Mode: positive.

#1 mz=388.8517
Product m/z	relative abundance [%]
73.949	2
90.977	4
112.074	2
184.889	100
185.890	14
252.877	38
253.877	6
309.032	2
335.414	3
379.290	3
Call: Likely inorganic or metal-containing ion. Confidence 0.80. RT = 7.1 min

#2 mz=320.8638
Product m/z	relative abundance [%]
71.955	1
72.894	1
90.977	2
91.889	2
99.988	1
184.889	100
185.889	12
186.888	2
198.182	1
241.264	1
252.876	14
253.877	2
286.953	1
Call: Likely inorganic or metal-containing ion. Confidence 0.80. RT = 7.1 min

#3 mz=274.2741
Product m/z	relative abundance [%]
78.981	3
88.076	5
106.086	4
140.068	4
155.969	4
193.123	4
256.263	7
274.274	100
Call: Tentatively Lauryldiethanolamine, CCCCCCCCCCCCN(CCO)CCO or a related isomer (C16H35NO2, [M+H]+). Confidence 0.69. RT = 7.1 min.
Candidates, with the chance of each: Lauryldiethanolamine, CCCCCCCCCCCCN(CCO)CCO as [M+H]+ 0.69 | Palmitic acid, CCCCCCCCCCCCCCCC(=O)O as [M+NH4]+ 0.12 | not listed 0.19
Annotated peaks: 88.076 C4H10NO+ (C12H26O lost) | 106.086 C4H12NO2+ (C12H24 lost) | 256.263 C16H34NO+ (H2O lost) | 274.274 precursor

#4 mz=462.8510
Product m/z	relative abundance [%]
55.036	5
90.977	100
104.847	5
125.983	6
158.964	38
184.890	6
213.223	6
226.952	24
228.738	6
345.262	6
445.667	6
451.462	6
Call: Likely salt cluster ion: C4H8O10Cl2Na6K+. Confidence 0.87. RT = 7.3 min

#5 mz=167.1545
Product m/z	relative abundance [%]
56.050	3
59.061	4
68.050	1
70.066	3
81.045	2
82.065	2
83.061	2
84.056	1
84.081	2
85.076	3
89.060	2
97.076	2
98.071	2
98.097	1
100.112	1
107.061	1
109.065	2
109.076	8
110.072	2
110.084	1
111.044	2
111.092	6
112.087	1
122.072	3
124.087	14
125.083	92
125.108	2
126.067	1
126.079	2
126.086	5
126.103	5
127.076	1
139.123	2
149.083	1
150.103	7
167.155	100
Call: Tentative composition C10H19N2+. The call may need more than this one scan. RT = 7.3 min

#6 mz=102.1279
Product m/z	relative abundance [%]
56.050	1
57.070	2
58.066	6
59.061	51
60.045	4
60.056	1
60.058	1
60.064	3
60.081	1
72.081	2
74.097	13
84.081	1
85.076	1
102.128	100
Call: Composition C6H16N+; not identified further. RT = 7.2 min

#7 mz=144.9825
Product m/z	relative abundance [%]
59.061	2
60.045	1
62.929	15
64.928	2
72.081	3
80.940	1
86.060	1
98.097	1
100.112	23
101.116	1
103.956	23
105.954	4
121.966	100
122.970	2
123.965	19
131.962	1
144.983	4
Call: Likely inorganic or metal-containing ion. Confidence 0.80. RT = 7.2 min

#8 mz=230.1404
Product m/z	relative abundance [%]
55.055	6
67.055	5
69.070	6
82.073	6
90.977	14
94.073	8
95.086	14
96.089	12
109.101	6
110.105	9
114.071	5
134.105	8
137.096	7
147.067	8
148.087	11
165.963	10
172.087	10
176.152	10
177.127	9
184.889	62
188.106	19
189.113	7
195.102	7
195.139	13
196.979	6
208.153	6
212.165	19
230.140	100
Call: Tentative composition C12H16N5+. Another ion of the same compound would help confirm this. RT = 7.2 min

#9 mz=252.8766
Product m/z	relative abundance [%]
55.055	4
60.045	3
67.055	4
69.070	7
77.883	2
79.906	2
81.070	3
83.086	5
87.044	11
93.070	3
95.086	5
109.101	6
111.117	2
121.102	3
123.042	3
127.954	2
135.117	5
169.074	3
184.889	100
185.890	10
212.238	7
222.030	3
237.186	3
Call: No formula scored well. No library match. RT = 7.3 min

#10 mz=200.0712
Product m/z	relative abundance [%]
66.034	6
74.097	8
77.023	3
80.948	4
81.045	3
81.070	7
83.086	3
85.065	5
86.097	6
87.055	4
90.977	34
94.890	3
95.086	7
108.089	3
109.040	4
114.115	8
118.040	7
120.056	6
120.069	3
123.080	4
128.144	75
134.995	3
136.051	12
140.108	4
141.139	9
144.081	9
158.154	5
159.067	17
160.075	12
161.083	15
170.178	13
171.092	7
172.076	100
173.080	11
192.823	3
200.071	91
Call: Precursor loses CO to 172.076. By mass alone: 159.067 C8H7N4+, 144.081 C10H10N+, 120.056 C6H6N3+, 66.034 C4H4N+. No formula scored well. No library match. RT = 7.1 min

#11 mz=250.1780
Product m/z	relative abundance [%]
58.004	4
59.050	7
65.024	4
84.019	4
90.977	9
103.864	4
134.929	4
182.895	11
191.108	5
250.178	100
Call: Composition C13H25NNaO2+; not identified further. Another ion of the same compound would help confirm this. RT = 7.2 min

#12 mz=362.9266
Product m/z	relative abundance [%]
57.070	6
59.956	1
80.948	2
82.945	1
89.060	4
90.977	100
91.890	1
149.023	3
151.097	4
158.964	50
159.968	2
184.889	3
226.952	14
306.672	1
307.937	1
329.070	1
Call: Likely salt cluster ion: C5H5O10Na6+. Confidence 0.94. RT = 7.1 min

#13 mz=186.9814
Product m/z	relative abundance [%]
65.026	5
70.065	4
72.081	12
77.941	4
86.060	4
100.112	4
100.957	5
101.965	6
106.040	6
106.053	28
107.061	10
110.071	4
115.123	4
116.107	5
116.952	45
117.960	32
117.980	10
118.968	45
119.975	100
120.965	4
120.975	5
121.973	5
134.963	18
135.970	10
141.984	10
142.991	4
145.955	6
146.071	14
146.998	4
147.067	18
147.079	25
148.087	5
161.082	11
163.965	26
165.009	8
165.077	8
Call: Likely inorganic or metal-containing ion. Confidence 0.80. RT = 7.2 min

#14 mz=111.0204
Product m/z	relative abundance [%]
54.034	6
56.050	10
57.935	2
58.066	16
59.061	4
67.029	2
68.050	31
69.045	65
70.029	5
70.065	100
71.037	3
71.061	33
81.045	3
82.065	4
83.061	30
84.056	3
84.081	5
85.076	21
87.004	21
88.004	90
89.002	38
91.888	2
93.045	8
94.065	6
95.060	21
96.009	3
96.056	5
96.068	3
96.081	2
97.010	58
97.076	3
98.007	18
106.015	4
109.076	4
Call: No formula scored well. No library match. RT = 7.1 min

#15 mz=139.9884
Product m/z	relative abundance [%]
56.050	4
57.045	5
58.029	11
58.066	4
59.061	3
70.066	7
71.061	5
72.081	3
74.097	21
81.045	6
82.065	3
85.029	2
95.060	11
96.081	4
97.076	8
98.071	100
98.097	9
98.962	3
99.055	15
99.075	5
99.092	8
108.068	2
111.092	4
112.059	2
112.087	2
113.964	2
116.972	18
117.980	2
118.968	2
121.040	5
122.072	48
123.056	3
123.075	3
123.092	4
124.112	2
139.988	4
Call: No formula scored well. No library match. RT = 7.1 min

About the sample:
Acquired on: Q Exactive
Sample metadata: run type: blank
Title: IBD Stool Samples Metabolomics
Keywords: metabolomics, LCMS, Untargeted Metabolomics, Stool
